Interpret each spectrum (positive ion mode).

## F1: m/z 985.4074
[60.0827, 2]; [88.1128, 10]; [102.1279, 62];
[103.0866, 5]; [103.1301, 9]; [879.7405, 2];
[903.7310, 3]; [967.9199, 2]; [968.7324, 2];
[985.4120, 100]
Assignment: By mass alone: 103.0866 C4H11N2O+, 102.1279 C6H16N+, 88.1128 C5H14N+. Formula: undetermined. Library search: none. RT 628 s.

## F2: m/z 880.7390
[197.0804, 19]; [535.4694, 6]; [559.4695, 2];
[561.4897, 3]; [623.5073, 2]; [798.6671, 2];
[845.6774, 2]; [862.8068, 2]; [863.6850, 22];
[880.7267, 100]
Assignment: Composition C56H98NO6+; not identified further. Class: Glycerolipids. This scan alone may not settle the call. RT 594 s.
Peak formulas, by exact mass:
559.4695 C36H63O4+
535.4694 C34H63O4+
197.0804 C10H13O4+

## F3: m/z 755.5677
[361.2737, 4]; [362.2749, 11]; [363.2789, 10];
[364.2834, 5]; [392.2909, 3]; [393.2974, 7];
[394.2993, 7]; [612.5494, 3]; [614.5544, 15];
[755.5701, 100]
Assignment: Formula candidates: C42H80N2O7P+ (83% of fragment height). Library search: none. RT 437 s.

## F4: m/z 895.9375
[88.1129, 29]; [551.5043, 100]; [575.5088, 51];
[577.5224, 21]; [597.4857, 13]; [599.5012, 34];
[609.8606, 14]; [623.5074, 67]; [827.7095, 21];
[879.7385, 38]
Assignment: By mass alone: 88.1129 C5H14N+. Formula: undetermined. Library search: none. RT 617 s.

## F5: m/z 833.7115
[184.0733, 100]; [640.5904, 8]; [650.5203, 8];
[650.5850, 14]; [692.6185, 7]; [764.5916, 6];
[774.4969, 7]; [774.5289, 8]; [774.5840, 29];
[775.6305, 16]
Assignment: Likely formula C47H97N2O7P ([M+H]+, ion C47H98N2O7P+). RT 484 s.
Peak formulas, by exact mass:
775.6305 C43H88N2O7P+
650.5850 C37H81NO5P+
184.0733 C5H15NO4P+

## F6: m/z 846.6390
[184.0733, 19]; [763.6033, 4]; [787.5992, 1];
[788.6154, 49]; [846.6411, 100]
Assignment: Tentative composition C50H89NO7P+. This scan alone may not settle the call. RT 436 s.

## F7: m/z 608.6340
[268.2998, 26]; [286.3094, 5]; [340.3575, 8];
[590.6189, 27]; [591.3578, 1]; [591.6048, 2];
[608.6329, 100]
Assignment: Likely formula C40H81NO2 ([M+H]+, ion C40H82NO2+). Class: Fatty Acyls. RT 535 s.
Possible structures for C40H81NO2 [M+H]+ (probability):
N-[(2S,3R)-3-hydroxyoctadecan-2-yl]docosanamide, CCCCCCCCCCCCCCCCCCCCCC(=O)NC(C)C(O)CCCCCCCCCCCCCCC 0.30
CCCCCCCCCCCCCCCCCCCCCC(=O)NC(CO)CCCCCCCCCCCCCCCC (in silico) 0.05
something else 0.65
Peak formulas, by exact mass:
608.6329 C40H82NO2+ precursor
591.6048 C40H79O2+
340.3575 C22H46NO+
286.3094 C18H40NO+
268.2998 C18H38N+

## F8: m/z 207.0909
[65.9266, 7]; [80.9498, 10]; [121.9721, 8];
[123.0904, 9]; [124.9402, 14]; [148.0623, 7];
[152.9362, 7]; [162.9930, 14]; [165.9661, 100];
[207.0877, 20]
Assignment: Probably not a sample metabolite as such: calcium adduct ion, CaC8H18NONa+. RT 664 s.

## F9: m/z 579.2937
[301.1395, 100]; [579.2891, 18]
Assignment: Tentative composition C32H44NaO8+. This scan alone may not settle the call. RT 665 s.
Peak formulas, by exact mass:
579.2891 C32H44NaO8+ precursor
301.1395 C16H22NaO4+

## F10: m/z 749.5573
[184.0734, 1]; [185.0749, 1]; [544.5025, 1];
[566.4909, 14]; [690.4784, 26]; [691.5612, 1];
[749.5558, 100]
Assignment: Composition C41H79N2NaO6P+; not identified further. RT 337 s.

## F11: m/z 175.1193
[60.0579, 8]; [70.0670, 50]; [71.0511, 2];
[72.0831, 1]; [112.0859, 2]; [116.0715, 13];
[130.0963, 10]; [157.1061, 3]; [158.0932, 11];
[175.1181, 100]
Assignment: Tentative composition C6H15N4O2+. This scan alone may not settle the call. RT 452 s.

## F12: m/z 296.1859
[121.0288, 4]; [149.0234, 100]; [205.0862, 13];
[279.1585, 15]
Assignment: [M+NH4]+ of C16H22O4; probably Dibutyl phthalate, CCCCOC(=O)c1ccccc1C(=O)OCCCC or a near isomer. Class: Benzene and substituted derivatives. RT 540 s.
Possible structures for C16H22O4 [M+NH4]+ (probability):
Dibutyl phthalate, CCCCOC(=O)c1ccccc1C(=O)OCCCC 0.45
Diisobutyl phthalate, CC(C)COC(=O)c1ccccc1C(=O)OCC(C)C 0.03
something else 0.52
Peak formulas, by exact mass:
279.1585 C16H23O4+
149.0234 C8H5O3+

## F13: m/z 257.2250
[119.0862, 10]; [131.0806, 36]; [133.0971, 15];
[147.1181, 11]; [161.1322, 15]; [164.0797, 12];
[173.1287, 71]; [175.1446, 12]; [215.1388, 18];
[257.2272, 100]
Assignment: By mass alone: 161.1322 C12H17+. Formula: undetermined. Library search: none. RT 641 s.

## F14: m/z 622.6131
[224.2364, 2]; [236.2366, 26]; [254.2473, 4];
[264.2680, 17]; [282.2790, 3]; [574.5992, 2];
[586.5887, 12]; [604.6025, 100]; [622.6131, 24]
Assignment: A weak lead: Cer 40:1;O2, C40H79NO3, [M+H]+. RT 510 s.
Peak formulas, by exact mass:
622.6131 C40H80NO3+ precursor
604.6025 C40H78NO2+
586.5887 C40H76NO+
264.2680 C18H34N+
254.2473 C16H32NO+
236.2366 C16H30N+

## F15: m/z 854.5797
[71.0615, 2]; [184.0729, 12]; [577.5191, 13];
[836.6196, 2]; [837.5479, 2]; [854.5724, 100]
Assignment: Tentative composition C43H85NO13P+. RT 340 s.
Peak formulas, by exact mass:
854.5724 C43H85NO13P+ precursor
837.5479 C43H82O13P+
577.5191 C37H69O4+
184.0729 C5H15NO4P+

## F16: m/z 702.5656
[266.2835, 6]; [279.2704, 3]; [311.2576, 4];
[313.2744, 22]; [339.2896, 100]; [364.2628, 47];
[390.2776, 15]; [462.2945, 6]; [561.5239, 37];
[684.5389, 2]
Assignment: Formula candidates: C43H76NO6+ (80% of fragment height). If C43H76NO6+: main product ions: 561.5239 C37H69O3+, 364.2628 C25H34NO+, 339.2896 C21H39O3+, 313.2744 C19H37O3+, 311.2576 C19H35O3+, 266.2835 C18H36N+. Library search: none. RT 430 s.

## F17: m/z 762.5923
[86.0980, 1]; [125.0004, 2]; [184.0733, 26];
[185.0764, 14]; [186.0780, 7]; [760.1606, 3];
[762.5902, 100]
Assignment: A weak lead: PC 34:1, C42H82NO8P, [M+H]+. The selected precursor is its M+2 isotope peak. RT 402 s.

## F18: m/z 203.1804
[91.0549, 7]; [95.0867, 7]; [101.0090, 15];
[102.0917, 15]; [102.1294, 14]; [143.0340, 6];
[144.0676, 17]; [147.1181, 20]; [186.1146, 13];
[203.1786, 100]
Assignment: Tentative composition C15H23+. The call may need more than this one scan. RT 656 s.

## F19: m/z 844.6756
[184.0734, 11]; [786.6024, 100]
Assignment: Likely formula C48H94NO8P ([M+H]+, ion C48H95NO8P+). Class: Glycerophospholipids. RT 423 s.
Peak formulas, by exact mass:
786.6024 C44H85NO8P+
184.0734 C5H15NO4P+

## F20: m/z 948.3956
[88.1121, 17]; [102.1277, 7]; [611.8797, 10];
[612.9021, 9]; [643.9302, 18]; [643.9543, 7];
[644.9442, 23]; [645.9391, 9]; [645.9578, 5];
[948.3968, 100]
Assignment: By mass alone: 102.1277 C6H16N+, 88.1121 C5H14N+. Formula: undetermined. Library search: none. RT 640 s.

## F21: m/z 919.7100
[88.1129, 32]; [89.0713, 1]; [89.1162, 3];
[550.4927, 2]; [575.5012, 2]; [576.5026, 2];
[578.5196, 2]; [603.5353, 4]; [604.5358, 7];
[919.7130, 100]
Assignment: Tentative composition C57H100KO6+. This ion alone may not settle the call. RT 617 s.

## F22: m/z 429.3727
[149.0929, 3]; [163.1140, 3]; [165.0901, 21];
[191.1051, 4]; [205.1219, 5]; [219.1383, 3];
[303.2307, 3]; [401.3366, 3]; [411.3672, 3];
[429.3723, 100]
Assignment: Formula candidates: C29H49O2+ (46% of fragment height). If C29H49O2+: fragment formulas: 303.2307 C20H31O2+, 219.1383 C14H19O2+, 205.1219 C13H17O2+, 165.0901 C10H13O2+. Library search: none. RT 459 s.

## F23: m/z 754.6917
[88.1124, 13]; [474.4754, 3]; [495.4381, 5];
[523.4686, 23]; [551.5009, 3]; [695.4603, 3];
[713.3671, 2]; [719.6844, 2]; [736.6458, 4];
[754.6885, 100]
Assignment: Composition C46H92NO6+; not identified further. RT 546 s.

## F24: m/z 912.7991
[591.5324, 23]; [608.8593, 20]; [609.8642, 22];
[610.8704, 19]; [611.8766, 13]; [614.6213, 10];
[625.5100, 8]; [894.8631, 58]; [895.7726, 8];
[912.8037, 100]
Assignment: Tentative composition C58H106NO6+. Some main peaks are unassigned, so the spectrum may be mixed. RT 626 s.

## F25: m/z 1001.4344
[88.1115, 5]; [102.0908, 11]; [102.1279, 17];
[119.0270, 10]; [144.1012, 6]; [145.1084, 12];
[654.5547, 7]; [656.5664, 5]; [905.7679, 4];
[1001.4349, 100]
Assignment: By mass alone: 102.1279 C6H16N+, 88.1115 C5H14N+. Formula: undetermined. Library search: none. RT 628 s.

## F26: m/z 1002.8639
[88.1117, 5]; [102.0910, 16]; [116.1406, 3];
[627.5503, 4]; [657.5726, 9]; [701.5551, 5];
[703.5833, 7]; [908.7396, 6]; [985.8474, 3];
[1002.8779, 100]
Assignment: Tentative composition C60H117NNaO8+. This ion alone may not settle the call. RT 638 s.
Peak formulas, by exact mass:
1002.8779 C60H117NNaO8+ precursor
703.5833 C42H80NaO6+
102.0910 C5H12NO+
88.1117 C5H14N+

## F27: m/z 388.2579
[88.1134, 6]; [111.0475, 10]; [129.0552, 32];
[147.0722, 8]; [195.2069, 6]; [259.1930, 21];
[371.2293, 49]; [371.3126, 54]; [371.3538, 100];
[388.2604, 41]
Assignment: By mass alone: 129.0552 C6H9O3+. Formula: undetermined. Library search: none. RT 667 s.

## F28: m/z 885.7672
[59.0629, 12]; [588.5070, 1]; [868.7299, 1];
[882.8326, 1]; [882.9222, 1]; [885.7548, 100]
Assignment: Tentative composition C55H101N2O6+. This ion alone may not settle the call. RT 597 s.

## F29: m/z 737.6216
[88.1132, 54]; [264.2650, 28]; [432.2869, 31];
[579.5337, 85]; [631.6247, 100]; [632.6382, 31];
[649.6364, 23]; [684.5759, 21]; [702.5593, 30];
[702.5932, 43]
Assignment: Formula: undetermined. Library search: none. RT 507 s.

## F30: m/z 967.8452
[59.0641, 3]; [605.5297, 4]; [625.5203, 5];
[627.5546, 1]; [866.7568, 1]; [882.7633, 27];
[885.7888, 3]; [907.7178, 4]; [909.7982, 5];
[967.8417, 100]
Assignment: Tentative composition C61H111N2O6+. This ion alone may not settle the call. RT 633 s.
Peak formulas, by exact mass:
967.8417 C61H111N2O6+ precursor
909.7982 C58H105N2O5+
885.7888 C57H105O6+
882.7633 C57H102O6+•
866.7568 C56H100NO5+
627.5546 C38H75O6+
625.5203 C41H69O4+
605.5297 C42H69O2+

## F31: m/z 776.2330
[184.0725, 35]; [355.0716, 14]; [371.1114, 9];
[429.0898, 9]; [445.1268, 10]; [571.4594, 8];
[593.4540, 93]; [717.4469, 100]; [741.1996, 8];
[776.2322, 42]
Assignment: Reads as siloxane background ion. This scan alone may not settle the call. RT 333 s.

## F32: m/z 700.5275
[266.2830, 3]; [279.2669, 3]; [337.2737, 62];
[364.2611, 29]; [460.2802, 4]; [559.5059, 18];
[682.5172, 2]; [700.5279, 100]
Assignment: A weak lead: PE O-34:3, C39H74NO7P, [M+H]+. RT 404 s.
Peak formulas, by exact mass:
700.5279 C39H75NO7P+ precursor
559.5059 C37H67O3+
460.2802 C23H43NO6P+
364.2611 C18H39NO4P+
337.2737 C21H37O3+
279.2669 C19H35O+
266.2830 C18H36N+

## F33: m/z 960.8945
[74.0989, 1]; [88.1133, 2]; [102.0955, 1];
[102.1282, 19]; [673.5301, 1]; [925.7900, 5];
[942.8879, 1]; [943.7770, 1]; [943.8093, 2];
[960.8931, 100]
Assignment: Tentative composition C61H118NO6+. The call may need more than this one scan. RT 638 s.

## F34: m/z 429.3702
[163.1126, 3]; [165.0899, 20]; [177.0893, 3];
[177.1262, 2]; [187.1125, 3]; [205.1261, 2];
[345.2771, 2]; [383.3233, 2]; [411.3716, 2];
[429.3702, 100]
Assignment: Tentative composition C29H49O2+. This scan alone may not settle the call. RT 586 s.

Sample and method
Run type: pooled QC
Method: QTOF positive mode
Title: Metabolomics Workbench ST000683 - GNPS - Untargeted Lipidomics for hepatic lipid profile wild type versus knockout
